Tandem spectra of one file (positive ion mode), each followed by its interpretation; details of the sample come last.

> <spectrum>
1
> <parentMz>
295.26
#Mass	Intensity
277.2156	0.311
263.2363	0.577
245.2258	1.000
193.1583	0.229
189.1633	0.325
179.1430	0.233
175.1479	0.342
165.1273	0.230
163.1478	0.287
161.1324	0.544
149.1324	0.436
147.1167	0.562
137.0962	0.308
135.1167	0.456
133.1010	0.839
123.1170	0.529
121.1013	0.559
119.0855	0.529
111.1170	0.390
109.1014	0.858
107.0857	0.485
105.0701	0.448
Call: No confident match or formula. RT = 6.4 min

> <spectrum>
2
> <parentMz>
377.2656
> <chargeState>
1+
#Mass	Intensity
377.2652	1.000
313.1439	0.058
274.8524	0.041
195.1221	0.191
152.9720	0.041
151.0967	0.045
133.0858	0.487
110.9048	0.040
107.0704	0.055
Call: By mass alone: 133.0858 C6H13O3+, 107.0704 C4H11O3+. RT = 6.3 min

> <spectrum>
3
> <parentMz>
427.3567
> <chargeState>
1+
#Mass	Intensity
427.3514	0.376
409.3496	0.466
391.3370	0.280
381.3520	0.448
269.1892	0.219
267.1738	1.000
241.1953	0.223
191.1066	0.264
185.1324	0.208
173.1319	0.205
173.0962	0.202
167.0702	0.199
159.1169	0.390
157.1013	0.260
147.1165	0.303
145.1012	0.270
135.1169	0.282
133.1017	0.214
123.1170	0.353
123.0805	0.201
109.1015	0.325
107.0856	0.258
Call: By mass alone: 173.1319 C13H17+, 159.1169 C12H15+, 157.1013 C12H13+, 147.1165 C11H15+, 145.1012 C11H13+, 135.1169 C10H15+, 133.1017 C10H13+, 123.1170 C9H15+, 123.0805 C8H11O+, 109.1015 C8H13+, 107.0856 C8H11+. RT = 6.3 min

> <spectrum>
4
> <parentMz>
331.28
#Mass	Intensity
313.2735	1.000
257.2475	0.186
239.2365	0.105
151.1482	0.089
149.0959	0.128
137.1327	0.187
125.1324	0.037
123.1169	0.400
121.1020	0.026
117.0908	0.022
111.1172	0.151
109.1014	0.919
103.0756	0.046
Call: By mass alone: 123.1169 C9H15+, 111.1172 C8H15+, 109.1014 C8H13+. RT = 6.4 min

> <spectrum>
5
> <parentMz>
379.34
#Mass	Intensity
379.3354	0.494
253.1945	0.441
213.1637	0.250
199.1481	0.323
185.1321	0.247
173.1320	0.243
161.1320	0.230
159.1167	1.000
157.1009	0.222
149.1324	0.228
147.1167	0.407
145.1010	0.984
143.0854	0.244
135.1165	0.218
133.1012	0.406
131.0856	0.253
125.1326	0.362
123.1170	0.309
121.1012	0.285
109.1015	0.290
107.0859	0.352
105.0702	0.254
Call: By mass alone: 173.1320 C13H17+, 161.1320 C12H17+, 159.1167 C12H15+, 157.1009 C12H13+, 149.1324 C11H17+, 147.1167 C11H15+, 145.1010 C11H13+, 143.0854 C11H11+, 135.1165 C10H15+, 133.1012 C10H13+, 131.0856 C10H11+, 125.1326 C9H17+, 123.1170 C9H15+, 109.1015 C8H13+, 107.0859 C8H11+, 105.0702 C8H9+. RT = 6.2 min

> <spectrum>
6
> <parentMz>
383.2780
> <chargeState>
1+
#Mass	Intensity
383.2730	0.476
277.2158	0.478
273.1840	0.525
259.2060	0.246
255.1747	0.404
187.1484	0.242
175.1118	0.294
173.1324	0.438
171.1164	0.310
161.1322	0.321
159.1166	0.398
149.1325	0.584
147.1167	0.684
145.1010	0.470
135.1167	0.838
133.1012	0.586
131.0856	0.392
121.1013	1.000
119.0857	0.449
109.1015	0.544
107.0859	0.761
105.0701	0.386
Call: By mass alone: 173.1324 C13H17+, 171.1164 C13H15+, 161.1322 C12H17+, 159.1166 C12H15+, 149.1325 C11H17+, 147.1167 C11H15+, 145.1010 C11H13+, 135.1167 C10H15+, 133.1012 C10H13+, 131.0856 C10H11+, 119.0857 C9H11+, 109.1015 C8H13+, 107.0859 C8H11+, 105.0701 C8H9+. RT = 6.3 min

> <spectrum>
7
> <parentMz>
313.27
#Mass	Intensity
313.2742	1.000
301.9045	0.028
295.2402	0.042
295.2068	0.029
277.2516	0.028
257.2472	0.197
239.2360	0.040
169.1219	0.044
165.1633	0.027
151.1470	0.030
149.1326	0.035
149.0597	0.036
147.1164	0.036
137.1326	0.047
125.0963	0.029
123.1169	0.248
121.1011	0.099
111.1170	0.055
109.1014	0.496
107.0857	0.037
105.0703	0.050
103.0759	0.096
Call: By mass alone: 111.1170 C8H15+, 109.1014 C8H13+, 107.0857 C8H11+, 105.0703 C8H9+, 103.0759 C5H11O2+. RT = 6.4 min

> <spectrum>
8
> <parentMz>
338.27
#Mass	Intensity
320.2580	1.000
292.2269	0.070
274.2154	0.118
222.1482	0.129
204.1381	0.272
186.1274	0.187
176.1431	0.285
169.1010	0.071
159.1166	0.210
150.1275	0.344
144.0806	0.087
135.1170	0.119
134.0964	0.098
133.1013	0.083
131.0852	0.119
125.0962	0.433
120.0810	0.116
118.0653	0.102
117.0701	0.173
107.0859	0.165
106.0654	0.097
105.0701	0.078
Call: By mass alone: 150.1275 C10H16N+, 135.1170 C10H15+, 134.0964 C9H12N+, 133.1013 C10H13+, 131.0852 C10H11+, 125.0962 C8H13O+, 120.0810 C8H10N+, 118.0653 C8H8N+, 117.0701 C9H9+, 107.0859 C8H11+, 106.0654 C7H8N+, 105.0701 C8H9+. RT = 6.4 min

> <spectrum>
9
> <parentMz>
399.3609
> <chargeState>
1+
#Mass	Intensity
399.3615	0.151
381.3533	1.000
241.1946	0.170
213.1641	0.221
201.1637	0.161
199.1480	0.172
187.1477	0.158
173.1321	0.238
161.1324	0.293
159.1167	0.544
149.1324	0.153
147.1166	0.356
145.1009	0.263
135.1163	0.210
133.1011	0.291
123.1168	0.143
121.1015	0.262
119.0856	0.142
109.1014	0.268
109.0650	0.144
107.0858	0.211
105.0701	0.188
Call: By mass alone: 173.1321 C13H17+, 161.1324 C12H17+, 159.1167 C12H15+, 149.1324 C11H17+, 147.1166 C11H15+, 145.1009 C11H13+, 135.1163 C10H15+, 133.1011 C10H13+, 123.1168 C9H15+, 119.0856 C9H11+, 109.1014 C8H13+, 109.0650 C7H9O+, 107.0858 C8H11+, 105.0701 C8H9+. RT = 6.4 min

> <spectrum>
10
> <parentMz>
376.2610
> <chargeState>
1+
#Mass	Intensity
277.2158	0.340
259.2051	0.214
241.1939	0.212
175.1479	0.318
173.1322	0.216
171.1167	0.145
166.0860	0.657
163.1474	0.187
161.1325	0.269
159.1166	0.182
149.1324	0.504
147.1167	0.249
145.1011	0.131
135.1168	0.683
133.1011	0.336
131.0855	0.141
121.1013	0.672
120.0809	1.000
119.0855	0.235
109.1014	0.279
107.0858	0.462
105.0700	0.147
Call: By mass alone: 173.1322 C13H17+, 171.1167 C13H15+, 163.1474 C12H19+, 161.1325 C12H17+, 159.1166 C12H15+, 149.1324 C11H17+, 147.1167 C11H15+, 145.1011 C11H13+, 135.1168 C10H15+, 133.1011 C10H13+, 131.0855 C10H11+, 120.0809 C8H10N+, 119.0855 C9H11+, 109.1014 C8H13+, 107.0858 C8H11+, 105.0700 C8H9+. RT = 6.3 min

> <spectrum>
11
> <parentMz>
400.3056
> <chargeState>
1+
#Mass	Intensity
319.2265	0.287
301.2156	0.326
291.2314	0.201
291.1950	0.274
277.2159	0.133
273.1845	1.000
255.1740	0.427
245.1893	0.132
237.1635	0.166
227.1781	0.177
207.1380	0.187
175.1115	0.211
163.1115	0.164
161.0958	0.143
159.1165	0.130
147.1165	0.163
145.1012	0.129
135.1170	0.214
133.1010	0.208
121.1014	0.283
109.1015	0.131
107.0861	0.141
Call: By mass alone: 163.1115 C11H15O+, 159.1165 C12H15+, 147.1165 C11H15+, 145.1012 C11H13+, 135.1170 C10H15+, 133.1010 C10H13+, 109.1015 C8H13+, 107.0861 C8H11+. RT = 6.3 min

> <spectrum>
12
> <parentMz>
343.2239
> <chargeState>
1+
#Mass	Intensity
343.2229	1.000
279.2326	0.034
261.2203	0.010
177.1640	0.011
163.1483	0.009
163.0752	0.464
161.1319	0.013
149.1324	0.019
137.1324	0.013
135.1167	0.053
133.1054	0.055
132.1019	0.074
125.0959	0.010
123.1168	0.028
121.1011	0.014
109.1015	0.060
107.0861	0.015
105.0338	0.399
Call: By mass alone: 135.1167 C10H15+, 132.1019 C6H14NO2+, 123.1168 C9H15+, 109.1015 C8H13+. RT = 6.3 min

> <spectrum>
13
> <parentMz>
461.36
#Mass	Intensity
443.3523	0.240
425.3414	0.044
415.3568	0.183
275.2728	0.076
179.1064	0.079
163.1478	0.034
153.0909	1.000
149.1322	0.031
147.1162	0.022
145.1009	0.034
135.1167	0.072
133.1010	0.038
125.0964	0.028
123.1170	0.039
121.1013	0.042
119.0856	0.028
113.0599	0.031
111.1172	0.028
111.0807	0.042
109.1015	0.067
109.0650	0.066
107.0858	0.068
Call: By mass alone: 135.1167 C10H15+, 109.1015 C8H13+, 109.0650 C7H9O+, 107.0858 C8H11+. RT = 6.4 min

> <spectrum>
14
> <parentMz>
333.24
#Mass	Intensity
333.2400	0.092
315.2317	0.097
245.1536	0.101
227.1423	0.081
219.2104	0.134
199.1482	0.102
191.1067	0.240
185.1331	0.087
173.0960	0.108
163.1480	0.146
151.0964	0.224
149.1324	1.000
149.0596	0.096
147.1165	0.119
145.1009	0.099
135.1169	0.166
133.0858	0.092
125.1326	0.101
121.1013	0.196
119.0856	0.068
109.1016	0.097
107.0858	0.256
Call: By mass alone: 163.1480 C12H19+, 149.1324 C11H17+, 135.1169 C10H15+, 133.0858 C6H13O3+, 125.1326 C9H17+, 119.0856 C9H11+, 109.1016 C8H13+, 107.0858 C8H11+. RT = 6.2 min

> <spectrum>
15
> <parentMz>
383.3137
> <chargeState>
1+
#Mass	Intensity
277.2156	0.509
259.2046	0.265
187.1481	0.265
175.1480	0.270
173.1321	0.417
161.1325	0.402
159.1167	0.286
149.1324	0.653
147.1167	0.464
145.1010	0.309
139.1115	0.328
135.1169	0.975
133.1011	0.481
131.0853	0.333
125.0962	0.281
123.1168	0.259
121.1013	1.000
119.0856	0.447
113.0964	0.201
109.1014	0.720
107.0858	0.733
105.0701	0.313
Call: By mass alone: 173.1321 C13H17+, 161.1325 C12H17+, 159.1167 C12H15+, 149.1324 C11H17+, 147.1167 C11H15+, 145.1010 C11H13+, 139.1115 C9H15O+, 135.1169 C10H15+, 133.1011 C10H13+, 131.0853 C10H11+, 125.0962 C8H13O+, 123.1168 C9H15+, 119.0856 C9H11+, 113.0964 C7H13O+, 109.1014 C8H13+, 107.0858 C8H11+, 105.0701 C8H9+. RT = 6.3 min

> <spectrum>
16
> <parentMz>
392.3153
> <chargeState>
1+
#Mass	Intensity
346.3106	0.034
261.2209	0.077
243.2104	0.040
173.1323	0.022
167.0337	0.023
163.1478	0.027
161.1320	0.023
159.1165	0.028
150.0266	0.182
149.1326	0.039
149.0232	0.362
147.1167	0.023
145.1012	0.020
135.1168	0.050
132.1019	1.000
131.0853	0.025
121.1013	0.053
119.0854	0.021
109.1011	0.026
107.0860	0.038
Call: By mass alone: 132.1019 C6H14NO2+. RT = 6.3 min

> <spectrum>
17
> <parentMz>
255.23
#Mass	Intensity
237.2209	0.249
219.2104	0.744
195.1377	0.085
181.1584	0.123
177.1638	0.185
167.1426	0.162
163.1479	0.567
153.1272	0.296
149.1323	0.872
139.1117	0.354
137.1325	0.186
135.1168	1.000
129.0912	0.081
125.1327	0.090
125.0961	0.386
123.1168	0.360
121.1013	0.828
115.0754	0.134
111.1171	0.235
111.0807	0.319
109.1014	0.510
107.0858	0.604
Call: By mass alone: 153.1272 C10H17O+, 139.1117 C9H15O+, 137.1325 C10H17+, 125.0961 C8H13O+, 123.1168 C9H15+, 115.0754 C6H11O2+. RT = 6.4 min

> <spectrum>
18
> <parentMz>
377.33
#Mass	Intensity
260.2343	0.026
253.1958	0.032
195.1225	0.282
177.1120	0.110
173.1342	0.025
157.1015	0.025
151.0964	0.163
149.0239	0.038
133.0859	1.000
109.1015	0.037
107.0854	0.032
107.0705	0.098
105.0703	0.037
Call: By mass alone: 133.0859 C6H13O3+, 107.0705 C4H11O3+. RT = 6.2 min

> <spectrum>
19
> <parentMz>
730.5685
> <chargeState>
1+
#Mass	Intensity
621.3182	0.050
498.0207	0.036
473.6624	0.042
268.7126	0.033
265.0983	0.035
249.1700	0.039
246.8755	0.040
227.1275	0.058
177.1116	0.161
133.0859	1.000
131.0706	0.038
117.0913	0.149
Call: By mass alone: 133.0859 C6H13O3+, 117.0913 C6H13O2+. RT = 6.4 min

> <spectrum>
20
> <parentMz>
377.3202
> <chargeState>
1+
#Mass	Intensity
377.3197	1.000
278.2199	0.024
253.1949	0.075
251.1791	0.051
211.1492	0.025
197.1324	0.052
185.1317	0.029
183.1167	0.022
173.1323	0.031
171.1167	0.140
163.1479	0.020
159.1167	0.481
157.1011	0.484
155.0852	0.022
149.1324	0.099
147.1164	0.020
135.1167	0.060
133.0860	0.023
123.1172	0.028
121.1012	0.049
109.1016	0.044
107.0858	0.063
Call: By mass alone: 173.1323 C13H17+, 171.1167 C13H15+, 159.1167 C12H15+, 157.1011 C12H13+, 149.1324 C11H17+, 135.1167 C10H15+, 123.1172 C9H15+, 109.1016 C8H13+, 107.0858 C8H11+. RT = 6.4 min

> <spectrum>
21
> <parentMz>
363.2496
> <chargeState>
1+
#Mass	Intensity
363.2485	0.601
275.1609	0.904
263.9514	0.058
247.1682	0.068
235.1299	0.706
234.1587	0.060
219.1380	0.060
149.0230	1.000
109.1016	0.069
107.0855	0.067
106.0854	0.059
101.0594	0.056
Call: By mass alone: 109.1016 C8H13+, 107.0855 C8H11+, 101.0594 C5H9O2+. RT = 6.5 min

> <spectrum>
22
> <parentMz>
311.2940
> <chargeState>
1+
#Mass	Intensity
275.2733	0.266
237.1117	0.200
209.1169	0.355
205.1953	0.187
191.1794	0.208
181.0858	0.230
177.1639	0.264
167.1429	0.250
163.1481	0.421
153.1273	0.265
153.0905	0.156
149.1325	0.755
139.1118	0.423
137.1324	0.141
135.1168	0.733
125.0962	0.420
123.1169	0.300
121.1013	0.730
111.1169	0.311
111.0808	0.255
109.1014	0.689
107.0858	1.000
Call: By mass alone: 167.1429 C11H19O+, 153.1273 C10H17O+, 139.1118 C9H15O+, 137.1324 C10H17+, 125.0962 C8H13O+, 123.1169 C9H15+, 111.1169 C8H15+, 111.0808 C7H11O+, 109.1014 C8H13+, 107.0858 C8H11+. RT = 6.3 min

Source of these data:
The study covers: Homo sapiens, Felis catus
MS platform: qExactive
Extract: 70% methanol swab extract
Method: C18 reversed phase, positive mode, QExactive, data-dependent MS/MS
Title: Fermentation Festival Samples GNPS
Keywords: Fermentation
Repository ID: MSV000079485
